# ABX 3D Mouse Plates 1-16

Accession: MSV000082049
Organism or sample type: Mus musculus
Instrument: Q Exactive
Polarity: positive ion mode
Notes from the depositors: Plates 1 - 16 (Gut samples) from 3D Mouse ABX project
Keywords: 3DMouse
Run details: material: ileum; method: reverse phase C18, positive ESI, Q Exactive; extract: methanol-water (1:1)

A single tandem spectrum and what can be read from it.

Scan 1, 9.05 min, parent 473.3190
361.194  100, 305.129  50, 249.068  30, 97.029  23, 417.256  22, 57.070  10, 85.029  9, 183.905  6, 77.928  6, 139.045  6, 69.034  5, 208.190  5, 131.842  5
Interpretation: Ion C29H46O3P+, likely [M+H]+ of C29H45O3P; structure open. Likely class: Benzene and substituted derivatives. A better scan would help confirm this.
Ranked candidates for C29H45O3P [M+H]+: bis(2,4-ditert-butylphenyl) methyl phosphite, COP(Oc1ccc(C(C)(C)C)cc1C(C)(C)C)Oc1ccc(C(C)(C)C)cc1C(C)(C)C, p=0.24; CC(C)(C)c1ccc(OP(C)(=O)Oc2ccc(C(C)(C)C)cc2C(C)(C)C)c(C(C)(C)C)c1, p=0.07; Cc1cc(C(C)(C)C)c(OP(O)Oc2ccc(C(C)(C)C)cc2C(C)(C)C)c(C(C)(C)C)c1, p=0.03; other, p=0.66
Peak assignments: 57.070 = C4H9+; 249.068 = C13H14O3P+; 361.194 = C21H30O3P+; 417.256 = C25H38O3P+ (loss of C4H8)
